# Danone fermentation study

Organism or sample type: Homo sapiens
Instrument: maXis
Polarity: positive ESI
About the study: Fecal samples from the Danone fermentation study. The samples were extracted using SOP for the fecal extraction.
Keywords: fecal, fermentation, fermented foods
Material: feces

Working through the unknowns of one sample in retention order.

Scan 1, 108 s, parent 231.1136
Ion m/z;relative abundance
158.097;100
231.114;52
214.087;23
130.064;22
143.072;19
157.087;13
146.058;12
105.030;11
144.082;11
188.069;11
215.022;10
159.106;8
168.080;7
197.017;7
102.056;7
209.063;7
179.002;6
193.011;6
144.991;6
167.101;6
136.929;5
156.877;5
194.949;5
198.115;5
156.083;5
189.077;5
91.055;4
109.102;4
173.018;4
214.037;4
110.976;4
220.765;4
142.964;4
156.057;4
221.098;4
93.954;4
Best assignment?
Ion C13H15N2O2+, likely [M+H]+ of C13H14N2O2; structure open. This scan alone may not settle the call. Confidence 0.76.
Peaks:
- 231.114: C13H15N2O2+ (precursor)
- 214.087: C13H12NO2+
- 168.080: C12H10N+
- 158.097: C11H12N+
- 143.072: C10H9N+•
- 91.055: C7H7+
Candidates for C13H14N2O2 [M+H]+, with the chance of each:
- Tetrahydroharman-3-carboxylic acid, CC1NC(C(=O)O)Cc2c1[nH]c1ccccc21 28%
- something else 72%

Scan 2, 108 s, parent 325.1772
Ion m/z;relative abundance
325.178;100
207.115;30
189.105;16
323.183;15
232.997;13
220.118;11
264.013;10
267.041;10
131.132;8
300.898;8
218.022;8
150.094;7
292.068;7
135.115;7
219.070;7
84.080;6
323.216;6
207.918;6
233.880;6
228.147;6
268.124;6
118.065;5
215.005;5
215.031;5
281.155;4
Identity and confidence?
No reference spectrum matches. No confident formula. Fragments with one fitting formula: 118.065 C8H8N+, 84.080 C5H10N+.

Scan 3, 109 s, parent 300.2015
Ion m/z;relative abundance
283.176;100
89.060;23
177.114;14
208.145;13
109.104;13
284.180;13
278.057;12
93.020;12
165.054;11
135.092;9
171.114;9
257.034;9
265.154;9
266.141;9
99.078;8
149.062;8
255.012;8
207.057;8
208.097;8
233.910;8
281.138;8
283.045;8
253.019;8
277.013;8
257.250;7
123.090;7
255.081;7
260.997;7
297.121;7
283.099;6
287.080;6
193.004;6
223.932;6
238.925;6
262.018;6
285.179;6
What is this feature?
Tentatively Hexaethylene glycol, OCCOCCOCCOCCOCCOCCO (C12H26O7, [M+NH4]+). This scan alone may not settle the call. Confidence 0.54.
Peaks:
- 283.176: C12H27O7+
- 89.060: C4H9O2+
Candidates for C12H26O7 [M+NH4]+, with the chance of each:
- Hexaethylene glycol, OCCOCCOCCOCCOCCOCCO 54%
- something else 46%

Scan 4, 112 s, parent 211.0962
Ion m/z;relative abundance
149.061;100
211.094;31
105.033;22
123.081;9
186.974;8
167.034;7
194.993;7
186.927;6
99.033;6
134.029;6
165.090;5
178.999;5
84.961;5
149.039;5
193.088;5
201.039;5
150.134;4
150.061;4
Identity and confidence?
The ion is C11H15O4+. This scan alone may not settle the call. Much of the strong signal is not assigned to this ion.

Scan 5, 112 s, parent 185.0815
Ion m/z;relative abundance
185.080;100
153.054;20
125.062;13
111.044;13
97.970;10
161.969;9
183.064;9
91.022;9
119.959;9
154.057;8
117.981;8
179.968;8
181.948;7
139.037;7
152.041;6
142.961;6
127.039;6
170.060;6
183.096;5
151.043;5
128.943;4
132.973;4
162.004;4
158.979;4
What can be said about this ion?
Tentatively 3,4,5-Trimethoxyphenol, COc1cc(O)cc(OC)c1OC or a related isomer (C9H12O4, [M+H]+).

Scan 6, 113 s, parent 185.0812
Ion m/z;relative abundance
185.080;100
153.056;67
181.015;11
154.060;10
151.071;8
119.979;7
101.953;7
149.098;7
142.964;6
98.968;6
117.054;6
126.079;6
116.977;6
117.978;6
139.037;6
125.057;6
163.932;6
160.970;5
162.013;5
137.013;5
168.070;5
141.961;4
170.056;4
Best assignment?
Ion C9H13O4+, likely [M+H]+ of C9H12O4; structure open.

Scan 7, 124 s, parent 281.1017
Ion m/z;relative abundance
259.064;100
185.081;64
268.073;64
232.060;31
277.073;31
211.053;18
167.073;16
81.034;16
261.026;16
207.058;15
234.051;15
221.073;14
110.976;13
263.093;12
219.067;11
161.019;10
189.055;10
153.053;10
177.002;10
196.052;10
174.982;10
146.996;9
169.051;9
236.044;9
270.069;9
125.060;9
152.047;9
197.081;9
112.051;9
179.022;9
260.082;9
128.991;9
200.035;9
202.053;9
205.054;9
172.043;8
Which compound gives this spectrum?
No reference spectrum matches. No confident formula. Fragments with one fitting formula: 125.060 C7H9O2+, 81.034 C5H5O+.

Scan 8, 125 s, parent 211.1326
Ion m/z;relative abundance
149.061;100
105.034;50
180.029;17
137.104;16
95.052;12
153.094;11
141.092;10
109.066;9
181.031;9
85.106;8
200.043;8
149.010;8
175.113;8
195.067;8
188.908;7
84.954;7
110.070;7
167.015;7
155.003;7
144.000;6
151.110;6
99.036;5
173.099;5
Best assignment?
The ion is C12H19O3+. This scan alone may not settle the call.

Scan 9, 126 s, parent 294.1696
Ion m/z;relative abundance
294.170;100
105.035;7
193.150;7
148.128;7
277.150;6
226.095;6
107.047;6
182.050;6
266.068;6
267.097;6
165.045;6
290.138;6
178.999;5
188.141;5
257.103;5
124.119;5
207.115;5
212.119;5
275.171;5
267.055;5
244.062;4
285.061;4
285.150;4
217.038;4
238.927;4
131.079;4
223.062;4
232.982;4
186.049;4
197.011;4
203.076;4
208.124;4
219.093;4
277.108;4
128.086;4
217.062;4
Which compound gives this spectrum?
Best ion formula, uncertain: C16H24NO4+. This ion alone may not settle the call.

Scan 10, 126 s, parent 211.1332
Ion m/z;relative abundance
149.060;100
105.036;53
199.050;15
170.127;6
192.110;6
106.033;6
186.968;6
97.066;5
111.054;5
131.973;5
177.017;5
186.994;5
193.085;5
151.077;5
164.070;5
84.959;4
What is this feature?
Ion C12H19O3+, likely [M+H]+ of C12H18O3; structure open. This scan alone may not settle the call. Confidence 0.78.
Peaks:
- 149.060: C9H9O2+
- 97.066: C6H9O+
Candidates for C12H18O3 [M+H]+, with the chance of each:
- CC(=O)C=CC1C2(C)CC(O)CC1(C)O2 10%
- something else 90%

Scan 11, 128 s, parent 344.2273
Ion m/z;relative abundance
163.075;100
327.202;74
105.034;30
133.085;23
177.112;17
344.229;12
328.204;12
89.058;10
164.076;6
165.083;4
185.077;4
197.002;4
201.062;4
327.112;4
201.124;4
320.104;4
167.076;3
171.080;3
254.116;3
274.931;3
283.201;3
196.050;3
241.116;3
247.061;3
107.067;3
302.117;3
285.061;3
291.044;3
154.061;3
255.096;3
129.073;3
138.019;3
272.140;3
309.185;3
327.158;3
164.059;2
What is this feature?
Likely heptaethylene glycol, OCCOCCOCCOCCOCCOCCOCCO (C14H30O8, [M+NH4]+). Confidence 0.89.
Peaks:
- 344.229: C14H34NO8+ (precursor)
- 327.202: C14H31O8+
- 177.112: C8H17O4+ (piece *CCOCCOCCOCCO)
- 163.075: C10H11O2+
- 133.085: C6H13O3+ (piece *CCOCCOCCO)
- 105.034: C7H5O+
Candidates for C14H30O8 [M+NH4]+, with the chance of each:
- heptaethylene glycol, OCCOCCOCCOCCOCCOCCOCCO 89%
- something else 11%

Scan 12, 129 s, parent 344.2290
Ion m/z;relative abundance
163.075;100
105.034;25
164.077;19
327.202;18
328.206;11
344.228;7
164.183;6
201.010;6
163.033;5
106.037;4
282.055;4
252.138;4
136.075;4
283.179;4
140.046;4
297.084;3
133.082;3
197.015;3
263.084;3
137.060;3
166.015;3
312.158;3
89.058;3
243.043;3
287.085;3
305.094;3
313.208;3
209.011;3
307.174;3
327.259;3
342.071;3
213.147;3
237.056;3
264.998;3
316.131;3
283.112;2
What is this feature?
Tentatively heptaethylene glycol, OCCOCCOCCOCCOCCOCCOCCO (C14H30O8, [M+NH4]+). This scan alone may not settle the call. Confidence 0.52.
Peaks:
- 344.228: C14H34NO8+ (precursor)
- 327.202: C14H31O8+
- 163.075: C10H11O2+
- 105.034: C7H5O+
Candidates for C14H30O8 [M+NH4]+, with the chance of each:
- heptaethylene glycol, OCCOCCOCCOCCOCCOCCOCCO 52%
- something else 48%

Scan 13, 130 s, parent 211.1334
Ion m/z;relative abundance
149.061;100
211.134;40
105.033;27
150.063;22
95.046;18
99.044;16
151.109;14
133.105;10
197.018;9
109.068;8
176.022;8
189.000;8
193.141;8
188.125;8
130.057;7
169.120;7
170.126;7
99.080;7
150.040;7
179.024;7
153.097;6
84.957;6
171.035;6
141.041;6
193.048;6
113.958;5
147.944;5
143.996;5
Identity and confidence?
The ion is C12H19O3+. This scan alone may not settle the call.

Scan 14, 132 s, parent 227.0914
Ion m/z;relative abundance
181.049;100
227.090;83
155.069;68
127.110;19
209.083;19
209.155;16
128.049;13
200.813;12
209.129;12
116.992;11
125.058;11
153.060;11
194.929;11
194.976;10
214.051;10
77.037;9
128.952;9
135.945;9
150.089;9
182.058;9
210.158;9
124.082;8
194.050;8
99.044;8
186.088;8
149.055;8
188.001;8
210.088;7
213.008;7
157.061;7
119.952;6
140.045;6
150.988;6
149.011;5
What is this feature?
Ion C11H15O5+, likely [M+H]+ of C11H14O5; structure open.

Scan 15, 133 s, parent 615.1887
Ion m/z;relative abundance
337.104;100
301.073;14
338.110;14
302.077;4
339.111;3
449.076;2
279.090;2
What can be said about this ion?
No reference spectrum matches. No confident formula.

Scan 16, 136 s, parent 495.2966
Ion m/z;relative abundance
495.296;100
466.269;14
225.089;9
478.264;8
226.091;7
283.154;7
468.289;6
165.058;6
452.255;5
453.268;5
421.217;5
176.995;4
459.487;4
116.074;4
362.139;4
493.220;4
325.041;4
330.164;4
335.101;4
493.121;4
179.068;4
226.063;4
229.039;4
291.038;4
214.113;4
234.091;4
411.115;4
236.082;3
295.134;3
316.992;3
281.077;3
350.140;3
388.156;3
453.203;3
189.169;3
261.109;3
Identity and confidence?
The ion is C28H39N4O4+. This scan alone may not settle the call.
